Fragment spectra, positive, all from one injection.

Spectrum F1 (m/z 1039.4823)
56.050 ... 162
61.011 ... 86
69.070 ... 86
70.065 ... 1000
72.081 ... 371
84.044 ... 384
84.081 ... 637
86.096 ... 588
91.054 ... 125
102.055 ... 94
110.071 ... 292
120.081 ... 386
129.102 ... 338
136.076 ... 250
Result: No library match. No confident formula. Fragments with one fitting formula: 136.076 C8H10NO+, 129.102 C6H13N2O+, 120.081 C8H10N+, 102.055 C4H8NO2+, 91.054 C7H7+, 86.096 C5H12N+, 84.081 C5H10N+, 84.044 C4H6NO+, 72.081 C4H10N+, 70.065 C4H8N+, 69.070 C5H9+, 56.050 C3H6N+. Possible markers: 136.076 (tyrosine immonium), 120.081 (phenylalanine immonium), 86.096 (leucine or isoleucine immonium). It comes off at 317 s.

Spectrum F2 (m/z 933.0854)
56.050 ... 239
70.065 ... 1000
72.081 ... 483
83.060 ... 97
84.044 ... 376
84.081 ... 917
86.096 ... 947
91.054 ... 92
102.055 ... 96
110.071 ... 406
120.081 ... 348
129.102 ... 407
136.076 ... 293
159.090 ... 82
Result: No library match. No confident formula. Fragments with one fitting formula: 136.076 C8H10NO+, 129.102 C6H13N2O+, 120.081 C8H10N+, 110.071 C5H8N3+, 102.055 C4H8NO2+, 91.054 C7H7+, 86.096 C5H12N+, 84.081 C5H10N+, 84.044 C4H6NO+, 83.060 C4H7N2+, 72.081 C4H10N+, 70.065 C4H8N+, 56.050 C3H6N+. Possible markers: 136.076 (tyrosine immonium), 120.081 (phenylalanine immonium), 110.071 (histidine immonium). It comes off at 306 s.

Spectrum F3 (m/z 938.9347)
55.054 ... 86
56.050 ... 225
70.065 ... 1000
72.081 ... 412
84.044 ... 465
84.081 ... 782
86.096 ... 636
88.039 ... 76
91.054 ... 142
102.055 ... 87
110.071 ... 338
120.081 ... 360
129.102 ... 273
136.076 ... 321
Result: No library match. No confident formula. Fragments with one fitting formula: 136.076 C8H10NO+, 129.102 C6H13N2O+, 120.081 C8H10N+, 110.071 C5H8N3+, 102.055 C4H8NO2+, 91.054 C7H7+, 88.039 C3H6NO2+, 86.096 C5H12N+, 84.081 C5H10N+, 84.044 C4H6NO+, 72.081 C4H10N+, 70.065 C4H8N+, 56.050 C3H6N+, 55.054 C4H7+. Possible markers: 136.076 (tyrosine immonium), 120.081 (phenylalanine immonium), 110.071 (histidine immonium). It comes off at 298 s.

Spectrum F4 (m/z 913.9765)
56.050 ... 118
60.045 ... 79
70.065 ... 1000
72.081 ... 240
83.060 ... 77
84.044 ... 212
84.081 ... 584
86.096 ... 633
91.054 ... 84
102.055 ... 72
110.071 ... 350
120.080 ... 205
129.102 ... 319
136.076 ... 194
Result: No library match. No confident formula. Fragments with one fitting formula: 136.076 C8H10NO+, 129.102 C6H13N2O+, 120.080 C8H10N+, 110.071 C5H8N3+, 102.055 C4H8NO2+, 91.054 C7H7+, 86.096 C5H12N+, 84.081 C5H10N+, 84.044 C4H6NO+, 83.060 C4H7N2+, 72.081 C4H10N+, 70.065 C4H8N+, 60.045 C2H6NO+, 56.050 C3H6N+. Possible markers: 136.076 (tyrosine immonium), 120.080 (phenylalanine immonium), 110.071 (histidine immonium). It comes off at 293 s.

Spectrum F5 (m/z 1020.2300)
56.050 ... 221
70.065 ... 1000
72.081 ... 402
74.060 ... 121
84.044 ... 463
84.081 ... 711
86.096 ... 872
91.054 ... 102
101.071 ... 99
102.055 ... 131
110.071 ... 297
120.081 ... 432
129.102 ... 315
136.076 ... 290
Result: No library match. No confident formula. Fragments with one fitting formula: 136.076 C8H10NO+, 129.102 C6H13N2O+, 120.081 C8H10N+, 110.071 C5H8N3+, 102.055 C4H8NO2+, 101.071 C4H9N2O+, 91.054 C7H7+, 86.096 C5H12N+, 84.081 C5H10N+, 84.044 C4H6NO+, 74.060 C3H8NO+, 72.081 C4H10N+, 70.065 C4H8N+, 56.050 C3H6N+. Possible markers: 136.076 (tyrosine immonium), 120.081 (phenylalanine immonium), 110.071 (histidine immonium). It comes off at 311 s.

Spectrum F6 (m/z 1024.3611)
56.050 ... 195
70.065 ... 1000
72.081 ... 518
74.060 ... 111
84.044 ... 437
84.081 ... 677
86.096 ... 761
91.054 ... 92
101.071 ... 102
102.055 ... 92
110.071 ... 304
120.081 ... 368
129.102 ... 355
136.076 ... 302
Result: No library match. No confident formula. Fragments with one fitting formula: 136.076 C8H10NO+, 129.102 C6H13N2O+, 120.081 C8H10N+, 110.071 C5H8N3+, 102.055 C4H8NO2+, 101.071 C4H9N2O+, 91.054 C7H7+, 86.096 C5H12N+, 84.081 C5H10N+, 84.044 C4H6NO+, 74.060 C3H8NO+, 72.081 C4H10N+, 70.065 C4H8N+, 56.050 C3H6N+. Possible markers: 136.076 (tyrosine immonium), 120.081 (phenylalanine immonium), 110.071 (histidine immonium). It comes off at 313 s.

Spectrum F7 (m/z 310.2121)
71.086 ... 26
83.060 ... 46 C4H7N2+
93.045 ... 33
95.060 ... 39
95.085 ... 29
110.071 ... 1000 C5H8N3+
121.028 ... 37
156.077 ... 352 C6H10N3O2+
264.207 ... 46 C15H26N3O+ (loss of CH2O2)
274.090 ... 21
292.201 ... 26
310.212 ... 274 C16H28N3O3+ precursor
Result: Tentatively C10:0 N-Acyl Histidine, CCCCCCCCCC(=O)NC(Cc1cnc[nH]1)C(=O)O (C16H27N3O3, [M+H]+). Likely class: Carboxylic acids and derivatives. (p = 0.60). It comes off at 316 s.
Chance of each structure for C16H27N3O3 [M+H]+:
C10:0 N-Acyl Histidine, CCCCCCCCCC(=O)NC(Cc1cnc[nH]1)C(=O)O (60%)
something else (40%)

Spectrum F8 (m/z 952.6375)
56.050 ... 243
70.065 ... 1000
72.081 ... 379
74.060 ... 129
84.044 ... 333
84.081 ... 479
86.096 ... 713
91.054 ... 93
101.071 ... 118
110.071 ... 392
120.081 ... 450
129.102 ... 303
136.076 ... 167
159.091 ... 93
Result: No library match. No confident formula. Fragments with one fitting formula: 159.091 C10H11N2+, 136.076 C8H10NO+, 129.102 C6H13N2O+, 120.081 C8H10N+, 110.071 C5H8N3+, 101.071 C4H9N2O+, 91.054 C7H7+, 86.096 C5H12N+, 84.081 C5H10N+, 84.044 C4H6NO+, 74.060 C3H8NO+, 72.081 C4H10N+, 70.065 C4H8N+, 56.050 C3H6N+. Possible markers: 136.076 (tyrosine immonium), 120.081 (phenylalanine immonium), 110.071 (histidine immonium). It comes off at 305 s.

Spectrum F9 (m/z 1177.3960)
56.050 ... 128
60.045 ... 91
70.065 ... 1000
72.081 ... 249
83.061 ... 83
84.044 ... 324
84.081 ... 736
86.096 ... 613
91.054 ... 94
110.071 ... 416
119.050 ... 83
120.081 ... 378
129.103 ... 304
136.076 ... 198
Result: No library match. No confident formula. Fragments with one fitting formula: 136.076 C8H10NO+, 129.103 C6H13N2O+, 120.081 C8H10N+, 110.071 C5H8N3+, 91.054 C7H7+, 86.096 C5H12N+, 84.081 C5H10N+, 84.044 C4H6NO+, 83.061 C4H7N2+, 72.081 C4H10N+, 70.065 C4H8N+, 60.045 C2H6NO+, 56.050 C3H6N+. Possible markers: 136.076 (tyrosine immonium), 120.081 (phenylalanine immonium), 110.071 (histidine immonium). It comes off at 306 s.

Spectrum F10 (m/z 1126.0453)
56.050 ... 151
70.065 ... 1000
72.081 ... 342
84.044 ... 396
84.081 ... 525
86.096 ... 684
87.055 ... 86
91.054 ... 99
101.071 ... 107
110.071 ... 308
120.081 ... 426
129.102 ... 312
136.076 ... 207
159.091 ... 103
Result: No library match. No confident formula. Fragments with one fitting formula: 159.091 C10H11N2+, 136.076 C8H10NO+, 129.102 C6H13N2O+, 120.081 C8H10N+, 110.071 C5H8N3+, 101.071 C4H9N2O+, 91.054 C7H7+, 87.055 C3H7N2O+, 86.096 C5H12N+, 84.081 C5H10N+, 84.044 C4H6NO+, 72.081 C4H10N+, 70.065 C4H8N+, 56.050 C3H6N+. Possible markers: 136.076 (tyrosine immonium), 120.081 (phenylalanine immonium), 110.071 (histidine immonium). It comes off at 312 s.

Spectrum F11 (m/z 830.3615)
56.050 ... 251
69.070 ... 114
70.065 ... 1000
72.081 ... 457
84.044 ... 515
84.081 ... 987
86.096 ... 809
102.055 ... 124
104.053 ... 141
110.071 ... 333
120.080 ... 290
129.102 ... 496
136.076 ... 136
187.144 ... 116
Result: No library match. No confident formula. Fragments with one fitting formula: 136.076 C8H10NO+, 129.102 C6H13N2O+, 120.080 C8H10N+, 110.071 C5H8N3+, 102.055 C4H8NO2+, 86.096 C5H12N+, 84.081 C5H10N+, 84.044 C4H6NO+, 72.081 C4H10N+, 70.065 C4H8N+, 69.070 C5H9+, 56.050 C3H6N+. Possible markers: 120.080 (phenylalanine immonium), 110.071 (histidine immonium), 86.096 (leucine or isoleucine immonium). It comes off at 317 s.

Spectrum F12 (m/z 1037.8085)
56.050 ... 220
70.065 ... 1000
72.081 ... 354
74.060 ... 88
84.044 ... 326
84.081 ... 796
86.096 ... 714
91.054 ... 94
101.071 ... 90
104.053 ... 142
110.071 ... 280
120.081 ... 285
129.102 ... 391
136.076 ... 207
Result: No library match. No confident formula. Fragments with one fitting formula: 136.076 C8H10NO+, 129.102 C6H13N2O+, 120.081 C8H10N+, 110.071 C5H8N3+, 101.071 C4H9N2O+, 91.054 C7H7+, 86.096 C5H12N+, 84.081 C5H10N+, 84.044 C4H6NO+, 74.060 C3H8NO+, 72.081 C4H10N+, 70.065 C4H8N+, 56.050 C3H6N+. Possible markers: 136.076 (tyrosine immonium), 120.081 (phenylalanine immonium), 110.071 (histidine immonium). It comes off at 307 s.

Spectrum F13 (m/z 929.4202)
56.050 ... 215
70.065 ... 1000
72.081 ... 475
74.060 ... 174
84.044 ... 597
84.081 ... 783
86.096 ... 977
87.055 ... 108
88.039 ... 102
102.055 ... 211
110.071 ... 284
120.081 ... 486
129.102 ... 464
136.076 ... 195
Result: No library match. No confident formula. Fragments with one fitting formula: 136.076 C8H10NO+, 129.102 C6H13N2O+, 120.081 C8H10N+, 110.071 C5H8N3+, 102.055 C4H8NO2+, 88.039 C3H6NO2+, 87.055 C3H7N2O+, 86.096 C5H12N+, 84.081 C5H10N+, 84.044 C4H6NO+, 74.060 C3H8NO+, 72.081 C4H10N+, 70.065 C4H8N+, 56.050 C3H6N+. Possible markers: 136.076 (tyrosine immonium), 120.081 (phenylalanine immonium), 110.071 (histidine immonium). It comes off at 314 s.

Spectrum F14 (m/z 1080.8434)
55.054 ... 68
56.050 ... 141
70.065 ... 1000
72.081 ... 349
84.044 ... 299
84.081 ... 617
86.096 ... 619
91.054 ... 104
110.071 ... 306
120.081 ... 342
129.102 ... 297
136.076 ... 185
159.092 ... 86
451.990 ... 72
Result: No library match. No confident formula. Fragments with one fitting formula: 159.092 C10H11N2+, 136.076 C8H10NO+, 129.102 C6H13N2O+, 120.081 C8H10N+, 110.071 C5H8N3+, 91.054 C7H7+, 86.096 C5H12N+, 84.081 C5H10N+, 84.044 C4H6NO+, 72.081 C4H10N+, 70.065 C4H8N+, 56.050 C3H6N+, 55.054 C4H7+. Possible markers: 136.076 (tyrosine immonium), 120.081 (phenylalanine immonium), 110.071 (histidine immonium). It comes off at 305 s.

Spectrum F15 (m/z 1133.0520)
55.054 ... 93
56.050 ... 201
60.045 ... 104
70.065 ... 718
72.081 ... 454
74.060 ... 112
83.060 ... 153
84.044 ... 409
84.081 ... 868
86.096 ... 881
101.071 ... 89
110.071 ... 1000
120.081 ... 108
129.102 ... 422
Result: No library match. No confident formula. Fragments with one fitting formula: 129.102 C6H13N2O+, 120.081 C8H10N+, 110.071 C5H8N3+, 101.071 C4H9N2O+, 86.096 C5H12N+, 84.081 C5H10N+, 84.044 C4H6NO+, 83.060 C4H7N2+, 74.060 C3H8NO+, 72.081 C4H10N+, 70.065 C4H8N+, 60.045 C2H6NO+, 56.050 C3H6N+, 55.054 C4H7+. Possible markers: 110.071 (histidine immonium), 86.096 (leucine or isoleucine immonium), 84.081 (lysine or pipecolate immonium). It comes off at 284 s.

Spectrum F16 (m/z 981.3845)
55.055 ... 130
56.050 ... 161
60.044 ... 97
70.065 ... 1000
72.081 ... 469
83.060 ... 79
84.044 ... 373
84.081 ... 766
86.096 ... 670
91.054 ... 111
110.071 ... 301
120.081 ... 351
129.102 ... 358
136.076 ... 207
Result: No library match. No confident formula. Fragments with one fitting formula: 136.076 C8H10NO+, 129.102 C6H13N2O+, 120.081 C8H10N+, 110.071 C5H8N3+, 91.054 C7H7+, 86.096 C5H12N+, 84.081 C5H10N+, 84.044 C4H6NO+, 83.060 C4H7N2+, 72.081 C4H10N+, 70.065 C4H8N+, 60.044 C2H6NO+, 56.050 C3H6N+, 55.055 C4H7+. Possible markers: 136.076 (tyrosine immonium), 120.081 (phenylalanine immonium), 110.071 (histidine immonium). It comes off at 305 s.

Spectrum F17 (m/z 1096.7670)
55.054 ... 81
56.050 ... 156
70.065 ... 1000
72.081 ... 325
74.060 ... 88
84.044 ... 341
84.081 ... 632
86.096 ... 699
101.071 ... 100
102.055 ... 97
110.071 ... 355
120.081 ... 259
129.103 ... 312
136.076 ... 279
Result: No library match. No confident formula. Fragments with one fitting formula: 136.076 C8H10NO+, 129.103 C6H13N2O+, 120.081 C8H10N+, 110.071 C5H8N3+, 102.055 C4H8NO2+, 101.071 C4H9N2O+, 86.096 C5H12N+, 84.081 C5H10N+, 84.044 C4H6NO+, 74.060 C3H8NO+, 72.081 C4H10N+, 70.065 C4H8N+, 56.050 C3H6N+, 55.054 C4H7+. Possible markers: 136.076 (tyrosine immonium), 120.081 (phenylalanine immonium), 110.071 (histidine immonium). It comes off at 304 s.

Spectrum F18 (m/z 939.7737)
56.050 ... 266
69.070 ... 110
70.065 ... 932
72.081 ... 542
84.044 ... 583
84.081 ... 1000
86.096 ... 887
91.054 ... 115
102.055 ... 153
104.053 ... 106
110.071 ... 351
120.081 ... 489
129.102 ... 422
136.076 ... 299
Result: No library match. No confident formula. Fragments with one fitting formula: 136.076 C8H10NO+, 129.102 C6H13N2O+, 120.081 C8H10N+, 110.071 C5H8N3+, 102.055 C4H8NO2+, 91.054 C7H7+, 86.096 C5H12N+, 84.081 C5H10N+, 84.044 C4H6NO+, 72.081 C4H10N+, 70.065 C4H8N+, 69.070 C5H9+, 56.050 C3H6N+. Possible markers: 136.076 (tyrosine immonium), 120.081 (phenylalanine immonium), 110.071 (histidine immonium). It comes off at 308 s.

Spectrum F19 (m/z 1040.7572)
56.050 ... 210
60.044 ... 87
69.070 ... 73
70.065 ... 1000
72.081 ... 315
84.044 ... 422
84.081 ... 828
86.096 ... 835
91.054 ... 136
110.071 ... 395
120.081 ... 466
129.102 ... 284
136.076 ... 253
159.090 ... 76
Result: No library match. No confident formula. Fragments with one fitting formula: 136.076 C8H10NO+, 129.102 C6H13N2O+, 120.081 C8H10N+, 110.071 C5H8N3+, 91.054 C7H7+, 86.096 C5H12N+, 84.081 C5H10N+, 84.044 C4H6NO+, 72.081 C4H10N+, 70.065 C4H8N+, 69.070 C5H9+, 60.044 C2H6NO+, 56.050 C3H6N+. Possible markers: 136.076 (tyrosine immonium), 120.081 (phenylalanine immonium), 110.071 (histidine immonium). It comes off at 312 s.

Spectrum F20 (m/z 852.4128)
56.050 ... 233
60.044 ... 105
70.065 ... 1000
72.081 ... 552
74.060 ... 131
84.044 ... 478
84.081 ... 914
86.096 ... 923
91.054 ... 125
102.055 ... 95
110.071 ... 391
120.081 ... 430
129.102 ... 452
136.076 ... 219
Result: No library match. No confident formula. Fragments with one fitting formula: 136.076 C8H10NO+, 129.102 C6H13N2O+, 120.081 C8H10N+, 110.071 C5H8N3+, 102.055 C4H8NO2+, 91.054 C7H7+, 86.096 C5H12N+, 84.081 C5H10N+, 84.044 C4H6NO+, 74.060 C3H8NO+, 72.081 C4H10N+, 70.065 C4H8N+, 60.044 C2H6NO+, 56.050 C3H6N+. Possible markers: 136.076 (tyrosine immonium), 120.081 (phenylalanine immonium), 110.071 (histidine immonium). It comes off at 303 s.

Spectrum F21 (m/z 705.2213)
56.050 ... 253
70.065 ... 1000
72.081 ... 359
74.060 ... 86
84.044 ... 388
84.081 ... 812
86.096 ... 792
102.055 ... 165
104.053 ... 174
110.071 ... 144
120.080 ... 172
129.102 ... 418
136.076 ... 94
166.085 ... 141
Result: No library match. No confident formula. Fragments with one fitting formula: 136.076 C8H10NO+, 129.102 C6H13N2O+, 120.080 C8H10N+, 110.071 C5H8N3+, 102.055 C4H8NO2+, 86.096 C5H12N+, 84.081 C5H10N+, 84.044 C4H6NO+, 74.060 C3H8NO+, 72.081 C4H10N+, 70.065 C4H8N+, 56.050 C3H6N+. Possible markers: 120.080 (phenylalanine immonium), 86.096 (leucine or isoleucine immonium), 84.081 (lysine or pipecolate immonium). It comes off at 285 s.

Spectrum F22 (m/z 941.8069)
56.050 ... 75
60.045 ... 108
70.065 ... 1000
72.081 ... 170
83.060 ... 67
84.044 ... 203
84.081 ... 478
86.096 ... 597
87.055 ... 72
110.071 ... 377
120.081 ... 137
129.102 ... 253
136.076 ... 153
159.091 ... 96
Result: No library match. No confident formula. Fragments with one fitting formula: 159.091 C10H11N2+, 136.076 C8H10NO+, 129.102 C6H13N2O+, 120.081 C8H10N+, 110.071 C5H8N3+, 87.055 C3H7N2O+, 86.096 C5H12N+, 84.081 C5H10N+, 84.044 C4H6NO+, 83.060 C4H7N2+, 72.081 C4H10N+, 70.065 C4H8N+, 60.045 C2H6NO+, 56.050 C3H6N+. Possible markers: 136.076 (tyrosine immonium), 110.071 (histidine immonium), 86.096 (leucine or isoleucine immonium). It comes off at 293 s.

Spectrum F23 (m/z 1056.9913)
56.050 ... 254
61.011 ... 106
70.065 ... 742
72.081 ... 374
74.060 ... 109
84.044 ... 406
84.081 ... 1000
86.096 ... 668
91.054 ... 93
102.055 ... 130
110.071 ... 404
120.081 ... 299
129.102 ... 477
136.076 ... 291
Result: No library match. No confident formula. Fragments with one fitting formula: 136.076 C8H10NO+, 129.102 C6H13N2O+, 120.081 C8H10N+, 110.071 C5H8N3+, 102.055 C4H8NO2+, 91.054 C7H7+, 86.096 C5H12N+, 84.081 C5H10N+, 84.044 C4H6NO+, 74.060 C3H8NO+, 72.081 C4H10N+, 70.065 C4H8N+, 56.050 C3H6N+. Possible markers: 136.076 (tyrosine immonium), 120.081 (phenylalanine immonium), 110.071 (histidine immonium). It comes off at 299 s.

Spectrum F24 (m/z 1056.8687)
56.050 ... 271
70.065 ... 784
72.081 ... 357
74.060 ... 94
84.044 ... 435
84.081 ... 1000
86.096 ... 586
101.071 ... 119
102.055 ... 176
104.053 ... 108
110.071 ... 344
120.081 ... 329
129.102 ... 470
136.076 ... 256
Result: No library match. No confident formula. Fragments with one fitting formula: 136.076 C8H10NO+, 129.102 C6H13N2O+, 120.081 C8H10N+, 110.071 C5H8N3+, 102.055 C4H8NO2+, 101.071 C4H9N2O+, 86.096 C5H12N+, 84.081 C5H10N+, 84.044 C4H6NO+, 74.060 C3H8NO+, 72.081 C4H10N+, 70.065 C4H8N+, 56.050 C3H6N+. Possible markers: 136.076 (tyrosine immonium), 120.081 (phenylalanine immonium), 110.071 (histidine immonium). It comes off at 305 s.

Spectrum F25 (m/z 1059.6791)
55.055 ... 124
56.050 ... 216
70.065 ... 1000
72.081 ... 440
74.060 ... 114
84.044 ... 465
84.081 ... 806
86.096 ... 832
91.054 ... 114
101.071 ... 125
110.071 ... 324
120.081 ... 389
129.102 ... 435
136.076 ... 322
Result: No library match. No confident formula. Fragments with one fitting formula: 136.076 C8H10NO+, 129.102 C6H13N2O+, 120.081 C8H10N+, 110.071 C5H8N3+, 101.071 C4H9N2O+, 91.054 C7H7+, 86.096 C5H12N+, 84.081 C5H10N+, 84.044 C4H6NO+, 74.060 C3H8NO+, 72.081 C4H10N+, 70.065 C4H8N+, 56.050 C3H6N+, 55.055 C4H7+. Possible markers: 136.076 (tyrosine immonium), 120.081 (phenylalanine immonium), 110.071 (histidine immonium). It comes off at 313 s.

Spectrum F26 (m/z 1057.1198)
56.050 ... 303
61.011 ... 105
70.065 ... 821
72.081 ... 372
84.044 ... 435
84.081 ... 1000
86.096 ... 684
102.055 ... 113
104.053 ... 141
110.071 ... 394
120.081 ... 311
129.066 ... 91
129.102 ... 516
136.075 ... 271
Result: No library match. No confident formula. Fragments with one fitting formula: 136.075 C8H10NO+, 129.102 C6H13N2O+, 129.066 C5H9N2O2+, 120.081 C8H10N+, 110.071 C5H8N3+, 102.055 C4H8NO2+, 86.096 C5H12N+, 84.081 C5H10N+, 84.044 C4H6NO+, 72.081 C4H10N+, 70.065 C4H8N+, 56.050 C3H6N+. Possible markers: 136.075 (tyrosine immonium), 120.081 (phenylalanine immonium), 110.071 (histidine immonium). It comes off at 300 s.

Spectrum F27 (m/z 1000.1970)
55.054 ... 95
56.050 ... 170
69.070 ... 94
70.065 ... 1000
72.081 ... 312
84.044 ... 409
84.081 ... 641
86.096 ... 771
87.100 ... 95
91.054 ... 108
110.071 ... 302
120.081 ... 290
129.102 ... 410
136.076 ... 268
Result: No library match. No confident formula. Fragments with one fitting formula: 136.076 C8H10NO+, 129.102 C6H13N2O+, 120.081 C8H10N+, 110.071 C5H8N3+, 91.054 C7H7+, 86.096 C5H12N+, 84.081 C5H10N+, 84.044 C4H6NO+, 72.081 C4H10N+, 70.065 C4H8N+, 69.070 C5H9+, 56.050 C3H6N+, 55.054 C4H7+. Possible markers: 136.076 (tyrosine immonium), 120.081 (phenylalanine immonium), 110.071 (histidine immonium). It comes off at 314 s.

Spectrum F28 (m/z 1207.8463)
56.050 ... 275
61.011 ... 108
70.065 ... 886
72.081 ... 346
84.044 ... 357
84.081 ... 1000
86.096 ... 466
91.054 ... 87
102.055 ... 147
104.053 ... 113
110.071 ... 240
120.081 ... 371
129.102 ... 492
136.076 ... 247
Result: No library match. No confident formula. Fragments with one fitting formula: 136.076 C8H10NO+, 129.102 C6H13N2O+, 120.081 C8H10N+, 110.071 C5H8N3+, 102.055 C4H8NO2+, 91.054 C7H7+, 86.096 C5H12N+, 84.081 C5H10N+, 84.044 C4H6NO+, 72.081 C4H10N+, 70.065 C4H8N+, 56.050 C3H6N+. Possible markers: 136.076 (tyrosine immonium), 120.081 (phenylalanine immonium), 110.071 (histidine immonium). It comes off at 299 s.

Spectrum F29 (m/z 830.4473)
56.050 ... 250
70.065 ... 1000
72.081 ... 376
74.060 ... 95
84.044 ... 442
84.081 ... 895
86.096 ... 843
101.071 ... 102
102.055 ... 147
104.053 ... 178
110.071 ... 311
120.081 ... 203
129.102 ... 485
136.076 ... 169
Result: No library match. No confident formula. Fragments with one fitting formula: 136.076 C8H10NO+, 129.102 C6H13N2O+, 120.081 C8H10N+, 110.071 C5H8N3+, 102.055 C4H8NO2+, 101.071 C4H9N2O+, 86.096 C5H12N+, 84.081 C5H10N+, 84.044 C4H6NO+, 74.060 C3H8NO+, 72.081 C4H10N+, 70.065 C4H8N+, 56.050 C3H6N+. Possible markers: 136.076 (tyrosine immonium), 120.081 (phenylalanine immonium), 110.071 (histidine immonium). It comes off at 301 s.

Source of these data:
Organism: Mus musculus
Instrument: Q Exactive
Title: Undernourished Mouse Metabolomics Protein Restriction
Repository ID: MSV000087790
